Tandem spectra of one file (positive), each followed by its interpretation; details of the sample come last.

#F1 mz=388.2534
{"ms2": [[89.0590, 552, "C4H9O2+"], [133.0842, 1000, "C6H13O3+"], [175.1000, 169], [177.1119, 920, "C8H17O4+"], [221.1371, 361], [283.1662, 202], [327.2088, 147], [328.2073, 149], [371.2256, 896, "C16H35O9+ (NH3 lost)"], [372.2309, 194]]}
Best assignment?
Likely Octaethylene glycol, OCCOCCOCCOCCOCCOCCOCCOCCO (C16H34O9, [M+NH4]+). tR 1.0 min.
Possible structures for C16H34O9 [M+NH4]+ (probability): 83% Octaethylene glycol, OCCOCCOCCOCCOCCOCCOCCOCCO; 17% something else

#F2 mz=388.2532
{"ms2": [[89.0588, 388, "C4H9O2+"], [133.0845, 896, "C6H13O3+"], [150.0249, 107], [177.1103, 359, "C8H17O4+"], [178.1188, 132], [179.0700, 96, "C10H11O3+"], [222.1392, 101], [329.1118, 107], [371.2271, 1000, "C16H35O9+ (NH3 lost)"], [372.2307, 272]]}
Identity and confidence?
Likely Octaethylene glycol, OCCOCCOCCOCCOCCOCCOCCOCCO (C16H34O9, [M+NH4]+). tR 0.9 min.
Possible structures for C16H34O9 [M+NH4]+ (probability): 83% Octaethylene glycol, OCCOCCOCCOCCOCCOCCOCCOCCO; 17% something else

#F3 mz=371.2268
{"ms2": [[89.0588, 972, "C4H9O2+"], [107.0699, 122, "C4H11O3+"], [111.0416, 114], [129.0521, 171], [131.0673, 90], [133.0855, 1000, "C6H13O3+"], [147.0625, 96], [177.1097, 405, "C8H17O4+"], [327.2015, 326], [371.2237, 253, "C16H35O9+ (precursor)"]]}
Best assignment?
Tentative composition C16H35O9+. tR 0.7 min.

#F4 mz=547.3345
{"ms2": [[87.0438, 144, "C4H7O2+"], [89.0593, 605, "C4H9O2+"], [133.0842, 1000, "C6H13O3+"], [133.9698, 72], [175.0953, 124, "C8H15O4+"], [177.1117, 445, "C8H17O4+"], [221.1423, 64], [283.1844, 95], [526.9927, 92], [547.3384, 192]]}
Identity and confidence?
Likely dodecaethylene glycol, OCCOCCOCCOCCOCCOCCOCCOCCOCCOCCOCCOCCO (C24H50O13, [M+H]+). tR 1.2 min.
Possible structures for C24H50O13 [M+H]+ (probability): 83% dodecaethylene glycol, OCCOCCOCCOCCOCCOCCOCCOCCOCCOCCOCCOCCO; 3% OCCOCCOCCOCCOCCOCCCCOCCOCCOCCOCCOCCOO; 14% something else

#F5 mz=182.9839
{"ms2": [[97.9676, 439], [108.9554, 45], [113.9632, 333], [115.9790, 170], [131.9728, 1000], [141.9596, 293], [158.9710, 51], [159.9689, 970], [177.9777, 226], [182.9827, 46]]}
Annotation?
Reads as inorganic or metal-containing ion. tR 0.8 min.

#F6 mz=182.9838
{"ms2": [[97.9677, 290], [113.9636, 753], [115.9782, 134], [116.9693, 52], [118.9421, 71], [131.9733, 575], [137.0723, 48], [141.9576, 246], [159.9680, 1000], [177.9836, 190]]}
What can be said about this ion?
Reads as inorganic or metal-containing ion. tR 0.8 min.

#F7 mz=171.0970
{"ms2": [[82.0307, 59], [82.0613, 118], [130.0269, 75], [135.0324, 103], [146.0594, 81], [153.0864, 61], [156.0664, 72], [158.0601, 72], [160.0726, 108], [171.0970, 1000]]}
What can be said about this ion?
Neutral losses: H2O to 153.0864. tR 1.1 min.

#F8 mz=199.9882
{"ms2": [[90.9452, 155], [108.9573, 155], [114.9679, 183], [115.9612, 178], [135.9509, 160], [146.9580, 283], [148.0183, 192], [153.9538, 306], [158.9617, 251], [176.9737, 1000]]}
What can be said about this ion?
Reads as inorganic or metal-containing ion. This scan alone may not settle the call. tR 1.1 min.

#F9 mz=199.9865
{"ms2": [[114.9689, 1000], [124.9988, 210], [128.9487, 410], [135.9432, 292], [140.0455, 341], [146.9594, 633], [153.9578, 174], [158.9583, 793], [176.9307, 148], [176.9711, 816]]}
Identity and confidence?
Reads as inorganic or metal-containing ion. tR 1.1 min.

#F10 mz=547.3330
{"ms2": [[87.0441, 75, "C4H7O2+"], [89.0598, 758, "C4H9O2+"], [133.0854, 1000, "C6H13O3+"], [150.9202, 66], [175.0907, 80], [177.1075, 146], [221.1375, 110, "C10H21O5+"], [239.1403, 91, "C17H19O+"], [264.1535, 63], [332.1599, 63]]}
Identity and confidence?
Likely dodecaethylene glycol, OCCOCCOCCOCCOCCOCCOCCOCCOCCOCCOCCOCCO (C24H50O13, [M+H]+). tR 1.1 min.
Possible structures for C24H50O13 [M+H]+ (probability): 83% dodecaethylene glycol, OCCOCCOCCOCCOCCOCCOCCOCCOCCOCCOCCOCCO; 5% OCCOCCOCCOCCOCCOCCCCOCCOCCOCCOCCOCCOO; 12% something else

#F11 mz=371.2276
{"ms2": [[89.0587, 724, "C4H9O2+"], [129.0474, 90], [133.0854, 1000, "C6H13O3+"], [134.0862, 110], [147.0662, 101], [147.1120, 67], [177.1119, 341, "C8H17O4+"], [283.1749, 112], [327.2010, 107, "C14H31O8+ (C2H4O lost)"], [371.2260, 173, "C16H35O9+ (precursor)"]]}
Best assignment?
Tentative composition C16H35O9+. tR 0.8 min.

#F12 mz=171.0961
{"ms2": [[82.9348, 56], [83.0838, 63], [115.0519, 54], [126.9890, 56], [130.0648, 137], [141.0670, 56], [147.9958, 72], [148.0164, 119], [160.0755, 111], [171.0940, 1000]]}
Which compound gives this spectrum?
No annotation. tR 1.1 min.

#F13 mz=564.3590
{"ms2": [[89.0597, 950, "C4H9O2+"], [133.0859, 929, "C6H13O3+"], [177.1099, 413, "C8H17O4+"], [178.1156, 180], [309.1890, 239, "C14H29O7+"], [503.2989, 133], [547.2404, 233], [547.3371, 1000], [548.3418, 192], [564.3615, 286]]}
Which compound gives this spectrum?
Composition C24H54NO13+; not identified further. tR 1.2 min.

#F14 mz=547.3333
{"ms2": [[87.0425, 169, "C4H7O2+"], [89.0587, 910, "C4H9O2+"], [130.1615, 68], [133.0855, 1000, "C6H13O3+"], [134.0899, 85], [177.1107, 219, "C8H17O4+"], [178.1188, 76], [219.1172, 150], [221.1358, 172, "C10H21O5+"], [430.7896, 67]]}
Identity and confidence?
Likely dodecaethylene glycol, OCCOCCOCCOCCOCCOCCOCCOCCOCCOCCOCCOCCO (C24H50O13, [M+H]+). tR 1.2 min.
Possible structures for C24H50O13 [M+H]+ (probability): 83% dodecaethylene glycol, OCCOCCOCCOCCOCCOCCOCCOCCOCCOCCOCCOCCO; 4% OCCOCCOCCOCCOCCOCCCCOCCOCCOCCOCCOCCOO; 13% something else

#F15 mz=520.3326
{"ms2": [[89.0591, 678, "C4H9O2+"], [131.0692, 65, "C6H11O3+"], [133.0847, 1000, "C6H13O3+"], [177.1111, 425, "C8H17O4+"], [178.1181, 63], [221.1412, 76], [459.2780, 78, "C20H43O11+ (C2H7NO lost)"], [503.3079, 840], [504.3134, 88], [520.3342, 248, "C22H50NO12+ (precursor)"]]}
Which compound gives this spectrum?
Likely undecaethylene glycol, OCCOCCOCCOCCOCCOCCOCCOCCOCCOCCOCCO (C22H46O12, [M+NH4]+). tR 0.8 min.
Possible structures for C22H46O12 [M+NH4]+ (probability): 84% undecaethylene glycol, OCCOCCOCCOCCOCCOCCOCCOCCOCCOCCOCCO; 16% something else

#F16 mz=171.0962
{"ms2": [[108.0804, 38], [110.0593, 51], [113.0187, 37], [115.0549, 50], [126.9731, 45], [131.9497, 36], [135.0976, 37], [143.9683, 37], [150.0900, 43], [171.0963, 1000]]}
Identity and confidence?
Small ions: 108.0804 C7H10N+. tR 0.9 min.

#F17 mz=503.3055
{"ms2": [[89.0582, 1000, "C4H9O2+"], [90.0621, 112], [107.0716, 78], [131.0692, 70, "C6H11O3+"], [133.0846, 808, "C6H13O3+"], [175.0959, 69, "C8H15O4+"], [177.1100, 444, "C8H17O4+"], [265.1607, 49, "C12H25O6+"], [273.1125, 55], [503.3109, 227]]}
What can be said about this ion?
Likely undecaethylene glycol, OCCOCCOCCOCCOCCOCCOCCOCCOCCOCCOCCO (C22H46O12, [M+H]+). This scan alone may not settle the call. tR 0.9 min.
Possible structures for C22H46O12 [M+H]+ (probability): 78% undecaethylene glycol, OCCOCCOCCOCCOCCOCCOCCOCCOCCOCCOCCO; 22% something else

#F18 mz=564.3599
{"ms2": [[87.0413, 184], [89.0583, 1000, "C4H9O2+"], [103.0373, 133, "C4H7O3+"], [133.0850, 850, "C6H13O3+"], [177.1114, 958, "C8H17O4+"], [265.1776, 115, "C16H25O3+"], [353.3970, 115], [547.3362, 978], [548.3335, 341], [564.3560, 327, "C24H54NO13+ (precursor)"]]}
Best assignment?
Likely dodecaethylene glycol, OCCOCCOCCOCCOCCOCCOCCOCCOCCOCCOCCOCCO (C24H50O13, [M+NH4]+). This scan alone may not settle the call. tR 1.3 min.
Possible structures for C24H50O13 [M+NH4]+ (probability): 77% dodecaethylene glycol, OCCOCCOCCOCCOCCOCCOCCOCCOCCOCCOCCOCCO; 6% COC(COCCOCCOCCOCCOCCOCCOCCOCCOCCOCCO)OC; 17% something else

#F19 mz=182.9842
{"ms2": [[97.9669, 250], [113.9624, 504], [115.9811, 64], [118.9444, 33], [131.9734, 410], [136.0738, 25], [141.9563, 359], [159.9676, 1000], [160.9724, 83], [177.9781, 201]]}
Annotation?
Reads as inorganic or metal-containing ion. tR 1.0 min.

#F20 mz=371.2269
{"ms2": [[89.0593, 836, "C4H9O2+"], [109.1023, 75], [129.0533, 69, "C6H9O3+"], [133.0845, 1000, "C6H13O3+"], [134.0916, 134], [177.1099, 381, "C8H17O4+"], [221.1364, 88, "C10H21O5+"], [369.3417, 96], [369.6822, 43], [371.2298, 243]]}
What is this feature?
Likely Octaethylene glycol, OCCOCCOCCOCCOCCOCCOCCOCCO (C16H34O9, [M+H]+). Likely class: Organooxygen compounds. tR 1.0 min.
Possible structures for C16H34O9 [M+H]+ (probability): 86% Octaethylene glycol, OCCOCCOCCOCCOCCOCCOCCOCCO; 14% something else

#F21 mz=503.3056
{"ms2": [[89.0588, 381, "C4H9O2+"], [90.0640, 60], [133.0846, 1000, "C6H13O3+"], [134.0910, 82], [177.1117, 122, "C8H17O4+"], [221.1388, 50], [239.1440, 80], [459.2755, 61, "C20H43O11+ (C2H4O lost)"], [500.2437, 65], [501.2505, 57]]}
What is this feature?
Likely undecaethylene glycol, OCCOCCOCCOCCOCCOCCOCCOCCOCCOCCOCCO (C22H46O12, [M+H]+). This scan alone may not settle the call. tR 0.8 min.
Possible structures for C22H46O12 [M+H]+ (probability): 77% undecaethylene glycol, OCCOCCOCCOCCOCCOCCOCCOCCOCCOCCOCCO; 23% something else

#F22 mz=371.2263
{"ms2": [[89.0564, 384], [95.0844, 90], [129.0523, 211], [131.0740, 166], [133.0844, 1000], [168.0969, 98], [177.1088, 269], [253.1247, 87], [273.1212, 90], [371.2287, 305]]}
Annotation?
Tentative composition C16H35O9+. This scan alone may not settle the call. tR 0.9 min.

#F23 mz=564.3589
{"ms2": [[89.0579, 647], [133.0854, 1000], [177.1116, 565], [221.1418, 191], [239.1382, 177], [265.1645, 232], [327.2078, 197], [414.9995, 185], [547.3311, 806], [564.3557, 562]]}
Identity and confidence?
Composition C24H54NO13+; not identified further. tR 1.2 min.

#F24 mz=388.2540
{"ms2": [[89.0590, 527, "C4H9O2+"], [133.0842, 905, "C6H13O3+"], [147.1161, 101, "C11H15+"], [177.1107, 446, "C8H17O4+"], [221.1336, 141], [283.1729, 169, "C12H27O7+"], [327.1719, 96], [327.1965, 174], [371.2252, 1000, "C16H35O9+ (NH3 lost)"], [372.2294, 242]]}
What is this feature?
Likely Octaethylene glycol, OCCOCCOCCOCCOCCOCCOCCOCCO (C16H34O9, [M+NH4]+). tR 1.0 min.
Possible structures for C16H34O9 [M+NH4]+ (probability): 85% Octaethylene glycol, OCCOCCOCCOCCOCCOCCOCCOCCO; 15% something else

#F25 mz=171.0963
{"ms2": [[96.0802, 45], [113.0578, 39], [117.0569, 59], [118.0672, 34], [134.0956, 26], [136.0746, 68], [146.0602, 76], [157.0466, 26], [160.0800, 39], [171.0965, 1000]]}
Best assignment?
Small ions: 96.0802 C6H10N+. tR 0.9 min.

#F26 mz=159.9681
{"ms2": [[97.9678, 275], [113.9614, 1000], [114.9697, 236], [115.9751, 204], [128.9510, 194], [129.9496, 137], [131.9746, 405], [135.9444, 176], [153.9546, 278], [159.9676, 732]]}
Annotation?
Reads as inorganic or metal-containing ion. tR 0.8 min.

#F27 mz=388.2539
{"ms2": [[89.0582, 1000, "C4H9O2+"], [133.0855, 618, "C6H13O3+"], [177.1132, 382, "C11H15NO+•"], [231.0045, 87], [275.1142, 114], [283.1810, 91], [309.1985, 89], [371.2273, 753], [372.2307, 218], [373.2344, 106]]}
What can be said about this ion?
Tentative composition C16H38NO9+. tR 1.0 min.

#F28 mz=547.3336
{"ms2": [[87.0411, 112], [89.0598, 547, "C4H9O2+"], [107.0687, 142, "C4H11O3+"], [133.0851, 1000, "C6H13O3+"], [177.1115, 521, "C8H17O4+"], [221.1341, 198], [252.0591, 95], [311.2699, 132], [503.3210, 89], [547.3257, 160, "C24H51O13+ (precursor)"]]}
Identity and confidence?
Likely dodecaethylene glycol, OCCOCCOCCOCCOCCOCCOCCOCCOCCOCCOCCOCCO (C24H50O13, [M+H]+). Likely class: Organooxygen compounds. tR 1.2 min.
Possible structures for C24H50O13 [M+H]+ (probability): 82% dodecaethylene glycol, OCCOCCOCCOCCOCCOCCOCCOCCOCCOCCOCCOCCO; 7% OCCOCCOCCOCCOCCOCCCCOCCOCCOCCOCCOCCOO; 11% something else

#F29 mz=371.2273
{"ms2": [[89.0591, 1000, "C4H9O2+"], [111.0417, 305], [133.0850, 881, "C6H13O3+"], [177.1127, 340], [193.0005, 122], [198.1092, 111], [276.0364, 130], [305.9063, 180], [369.3563, 156], [371.2277, 146, "C16H35O9+ (precursor)"]]}
What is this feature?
Tentative composition C16H35O9+. This scan alone may not settle the call. tR 1.0 min.

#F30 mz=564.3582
{"ms2": [[89.0595, 581, "C4H9O2+"], [133.0844, 672, "C6H13O3+"], [177.1105, 347, "C8H17O4+"], [221.1389, 243, "C13H19NO2+•"], [222.1484, 109, "C13H20NO2+"], [415.2577, 126], [481.8926, 132], [547.3356, 1000], [548.3346, 226], [564.3571, 525, "C24H54NO13+ (precursor)"]]}
Identity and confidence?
Composition C24H54NO13+; not identified further. Likely class: Organooxygen compounds. tR 1.2 min.

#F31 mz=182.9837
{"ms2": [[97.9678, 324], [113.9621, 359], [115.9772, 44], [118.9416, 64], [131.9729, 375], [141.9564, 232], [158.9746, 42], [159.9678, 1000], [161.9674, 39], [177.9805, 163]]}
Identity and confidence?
Reads as inorganic or metal-containing ion. tR 0.8 min.

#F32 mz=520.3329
{"ms2": [[89.0583, 541, "C4H9O2+"], [133.0847, 784, "C6H13O3+"], [134.0879, 188], [177.1107, 490, "C8H17O4+"], [221.1375, 122, "C10H21O5+"], [309.1948, 106], [327.2022, 115], [415.2533, 96], [503.3065, 1000], [520.3364, 222]]}
What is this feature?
Composition C22H50NO12+; not identified further. tR 0.8 min.

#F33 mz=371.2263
{"ms2": [[89.0589, 858, "C4H9O2+"], [101.0554, 191], [133.0848, 1000, "C6H13O3+"], [139.1248, 96], [147.0627, 227], [177.1109, 271, "C8H17O4+"], [226.1232, 94], [307.1139, 100], [368.6559, 90], [371.2273, 178, "C16H35O9+ (precursor)"]]}
Annotation?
Tentative composition C16H35O9+. tR 0.8 min.

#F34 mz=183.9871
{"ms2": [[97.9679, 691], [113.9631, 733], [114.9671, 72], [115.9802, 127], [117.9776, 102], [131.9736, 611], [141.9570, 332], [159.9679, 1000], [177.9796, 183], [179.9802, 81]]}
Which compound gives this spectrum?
Reads as inorganic or metal-containing ion. tR 0.8 min.

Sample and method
Organism: Homo sapiens
Acquired on: maXis
Sample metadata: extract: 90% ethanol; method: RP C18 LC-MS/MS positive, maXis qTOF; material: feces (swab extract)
Dataset: AMG 500 antibiotics 09222016
